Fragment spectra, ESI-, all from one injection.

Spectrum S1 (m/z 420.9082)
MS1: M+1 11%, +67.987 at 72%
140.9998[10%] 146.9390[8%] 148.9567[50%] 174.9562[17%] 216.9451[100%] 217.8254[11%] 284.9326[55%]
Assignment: Likely inorganic or metal-containing ion. Estimated probability 0.80. RT = 6.7 min Energy setting: 25.

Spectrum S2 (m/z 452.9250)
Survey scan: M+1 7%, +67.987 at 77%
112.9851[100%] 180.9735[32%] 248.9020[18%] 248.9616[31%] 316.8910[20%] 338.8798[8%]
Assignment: Likely inorganic or metal-containing ion. Estimated probability 0.80. RT = 6.8 min Energy setting: 25.

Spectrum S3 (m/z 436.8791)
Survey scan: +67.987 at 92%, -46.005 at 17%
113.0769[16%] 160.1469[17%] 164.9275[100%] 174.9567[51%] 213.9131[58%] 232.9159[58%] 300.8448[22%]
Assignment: Likely inorganic or metal-containing ion. Estimated probability 0.80. RT = 6.8 min Energy setting: 25.

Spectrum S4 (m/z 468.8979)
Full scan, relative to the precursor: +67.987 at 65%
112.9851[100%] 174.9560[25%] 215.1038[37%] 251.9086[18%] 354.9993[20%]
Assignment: Likely inorganic or metal-containing ion. Estimated probability 0.65. RT = 6.7 min Energy setting: 25.

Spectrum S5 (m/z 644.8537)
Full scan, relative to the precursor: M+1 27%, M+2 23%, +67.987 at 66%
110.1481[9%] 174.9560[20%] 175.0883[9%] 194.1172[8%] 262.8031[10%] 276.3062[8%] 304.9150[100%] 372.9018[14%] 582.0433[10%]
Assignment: Likely inorganic or metal-containing ion. This scan alone may not settle the call. Estimated probability 0.78. RT = 6.7 min Energy setting: 25.

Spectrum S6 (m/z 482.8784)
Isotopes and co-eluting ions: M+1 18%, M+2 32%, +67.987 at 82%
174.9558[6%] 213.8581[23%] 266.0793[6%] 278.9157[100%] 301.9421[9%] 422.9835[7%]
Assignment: Likely inorganic or metal-containing ion. Estimated probability 0.80. RT = 6.7 min Energy setting: 25.

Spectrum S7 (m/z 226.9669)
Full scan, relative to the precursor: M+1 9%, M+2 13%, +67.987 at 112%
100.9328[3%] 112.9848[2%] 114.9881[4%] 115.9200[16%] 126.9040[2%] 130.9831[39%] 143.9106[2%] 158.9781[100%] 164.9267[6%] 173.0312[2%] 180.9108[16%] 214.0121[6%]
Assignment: Likely inorganic or metal-containing ion. Estimated probability 0.80. RT = 6.7 min Energy setting: 25.

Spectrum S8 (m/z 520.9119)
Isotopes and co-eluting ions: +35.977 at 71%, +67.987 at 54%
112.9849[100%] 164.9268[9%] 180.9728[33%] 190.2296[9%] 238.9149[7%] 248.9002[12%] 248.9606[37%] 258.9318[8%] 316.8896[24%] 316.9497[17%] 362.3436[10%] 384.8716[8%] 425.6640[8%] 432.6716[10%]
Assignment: Likely inorganic or metal-containing ion. Estimated probability 0.80. RT = 6.7 min Energy setting: 25.

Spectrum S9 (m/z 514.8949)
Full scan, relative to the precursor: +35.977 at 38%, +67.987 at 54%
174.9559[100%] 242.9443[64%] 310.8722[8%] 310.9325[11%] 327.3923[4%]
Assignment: Likely inorganic or metal-containing ion. Estimated probability 0.80. RT = 6.8 min Energy setting: 25.

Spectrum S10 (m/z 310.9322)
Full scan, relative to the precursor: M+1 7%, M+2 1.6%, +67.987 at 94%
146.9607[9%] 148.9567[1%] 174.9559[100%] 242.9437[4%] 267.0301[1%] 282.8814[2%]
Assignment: Likely inorganic or metal-containing ion. Estimated probability 0.80. RT = 6.7 min Energy setting: 25.

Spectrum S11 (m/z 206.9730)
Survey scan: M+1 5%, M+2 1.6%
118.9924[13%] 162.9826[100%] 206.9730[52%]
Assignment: Likely inorganic or metal-containing ion. This scan alone may not settle the call. Estimated probability 0.78. RT = 6.8 min Energy setting: 25.

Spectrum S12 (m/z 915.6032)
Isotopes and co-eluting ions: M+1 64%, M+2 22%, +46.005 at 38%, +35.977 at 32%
174.9547[6%] 205.1606[30%] [C14H21O-] 259.1720[8%] [C17H23O2-] 277.1824[84%] [C17H25O3-] 286.1018[6%] 389.2348[45%] [C23H33O5-] 437.2581[10%] 479.2681[20%] 607.4033[72%] [C38H55O6-] 655.4231[8%] [C39H59O8-] 697.4325[45%] [C41H61O9-] 709.4373[8%] 915.6035[100%] [C56H83O10- precursor]
Assignment: Tentatively CC(C)(C)c1cc(CCC(=O)OCC(CO)(COC(=O)CCc2cc(C(C)(C)C)c(O)c(C(C)(C)C)c2)COC(=O)CCc2cc(C(C)(C)C)c(O)c(C(C)(C)C)c2)cc(C(C)(C)C)c1O (C56H84O10, [M-H]-). Class: Benzene and substituted derivatives. Estimated probability 0.62. RT = 6.7 min Energy setting: 25.
Ranked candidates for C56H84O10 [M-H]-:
  CC(C)(C)c1cc(CCC(=O)OCC(CO)(COC(=O)CCc2cc(C(C)(C)C)c(O)c(C(C)(C)C)c2)COC(=O)CCc2cc(C(C)(C)C)c(O)c(C(C)(C)C)c2)cc(C(C)(C)C)c1O, p=62%
  something else, p=38%

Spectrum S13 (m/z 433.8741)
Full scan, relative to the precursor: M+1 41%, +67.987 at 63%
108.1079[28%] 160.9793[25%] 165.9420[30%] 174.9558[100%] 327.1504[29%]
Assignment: Likely inorganic or metal-containing ion. Estimated probability 0.65. RT = 6.7 min Energy setting: 25.

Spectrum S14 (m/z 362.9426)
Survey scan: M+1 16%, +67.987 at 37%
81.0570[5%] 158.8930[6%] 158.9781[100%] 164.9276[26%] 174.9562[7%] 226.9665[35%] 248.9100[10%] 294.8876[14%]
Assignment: Likely inorganic or metal-containing ion. Estimated probability 0.80. RT = 6.7 min Energy setting: 25.

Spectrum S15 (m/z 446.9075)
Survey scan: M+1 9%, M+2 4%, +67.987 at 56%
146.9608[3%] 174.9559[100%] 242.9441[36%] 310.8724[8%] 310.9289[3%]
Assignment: Likely inorganic or metal-containing ion. Estimated probability 0.80. RT = 6.8 min Energy setting: 25.

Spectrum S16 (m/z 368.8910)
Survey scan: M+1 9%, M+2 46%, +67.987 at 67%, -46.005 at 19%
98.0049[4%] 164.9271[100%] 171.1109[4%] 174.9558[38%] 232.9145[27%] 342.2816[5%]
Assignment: Likely inorganic or metal-containing ion. Estimated probability 0.80. RT = 6.7 min Energy setting: 25.

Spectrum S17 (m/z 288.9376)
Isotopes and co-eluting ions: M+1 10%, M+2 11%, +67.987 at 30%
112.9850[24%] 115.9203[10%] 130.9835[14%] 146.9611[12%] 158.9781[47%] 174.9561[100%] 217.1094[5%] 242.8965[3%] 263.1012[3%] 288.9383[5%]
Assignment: Likely inorganic or metal-containing ion. Estimated probability 0.80. RT = 6.8 min Energy setting: 25.

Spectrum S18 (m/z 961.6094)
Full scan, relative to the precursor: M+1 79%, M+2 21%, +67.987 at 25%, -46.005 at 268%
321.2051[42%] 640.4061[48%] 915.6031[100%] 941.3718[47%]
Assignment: Best ion formula, uncertain: C57H85O12-. This ion alone may not settle the call. RT = 6.7 min Energy setting: 25.

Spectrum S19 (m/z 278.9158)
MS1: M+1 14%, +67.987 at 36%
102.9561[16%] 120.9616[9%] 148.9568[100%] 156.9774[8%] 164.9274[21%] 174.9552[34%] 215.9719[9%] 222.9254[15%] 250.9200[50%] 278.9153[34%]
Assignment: Likely inorganic or metal-containing ion. Estimated probability 0.80. RT = 6.7 min Energy setting: 25.

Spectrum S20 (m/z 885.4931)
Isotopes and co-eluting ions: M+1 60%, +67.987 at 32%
232.9865[19%] 274.9892[24%] 279.2339[100%] [C18H31O2-] 327.2369[27%] 392.6596[19%] 817.5079[40%]
Assignment: Best ion formula, uncertain: C47H75NaO12P-. RT = 6.7 min Energy setting: 25.

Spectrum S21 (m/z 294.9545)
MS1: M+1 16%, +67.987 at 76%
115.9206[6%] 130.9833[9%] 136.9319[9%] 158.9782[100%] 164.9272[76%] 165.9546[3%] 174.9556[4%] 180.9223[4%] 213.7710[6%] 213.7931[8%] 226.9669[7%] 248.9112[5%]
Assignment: Likely inorganic or metal-containing ion. Estimated probability 0.80. RT = 6.7 min Energy setting: 25.

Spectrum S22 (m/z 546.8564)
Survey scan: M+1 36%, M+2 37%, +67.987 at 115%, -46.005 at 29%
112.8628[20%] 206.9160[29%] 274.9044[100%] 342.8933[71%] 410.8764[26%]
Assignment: Likely inorganic or metal-containing ion. Estimated probability 0.80. RT = 6.7 min Energy setting: 25.

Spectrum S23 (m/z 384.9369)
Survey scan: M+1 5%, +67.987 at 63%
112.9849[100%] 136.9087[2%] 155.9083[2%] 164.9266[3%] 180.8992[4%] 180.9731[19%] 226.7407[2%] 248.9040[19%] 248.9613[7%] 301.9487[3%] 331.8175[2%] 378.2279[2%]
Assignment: Likely inorganic or metal-containing ion. Estimated probability 0.80. RT = 6.7 min Energy setting: 25.

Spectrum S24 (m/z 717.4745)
168.0430[17%] [C8H8O4-•] 225.1857[10%] [C14H25O2-] 227.2015[9%] [C14H27O2-] 253.2180[100%] [C16H29O2-] 281.2499[14%] [C18H33O2-] 463.2557[7%] 657.5005[78%] 717.4708[34%] [C38H70O10P- precursor]
Assignment: Best ion formula, uncertain: C38H70O10P-. Estimated probability 0.58. The spectrum may be mixed. RT = 6.8 min Energy setting: 25.

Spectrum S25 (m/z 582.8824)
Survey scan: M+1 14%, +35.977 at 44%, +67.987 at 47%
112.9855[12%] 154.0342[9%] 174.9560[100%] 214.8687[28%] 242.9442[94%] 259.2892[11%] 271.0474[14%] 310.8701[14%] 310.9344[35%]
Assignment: Likely inorganic or metal-containing ion. Estimated probability 0.80. RT = 6.7 min Energy setting: 25.

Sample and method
Organism or sample type: Homo sapiens
Mass spectrometer: ABI Sciex 6600 TripleTOF
Genotype: wild type
Material: Cultured cells
Strain: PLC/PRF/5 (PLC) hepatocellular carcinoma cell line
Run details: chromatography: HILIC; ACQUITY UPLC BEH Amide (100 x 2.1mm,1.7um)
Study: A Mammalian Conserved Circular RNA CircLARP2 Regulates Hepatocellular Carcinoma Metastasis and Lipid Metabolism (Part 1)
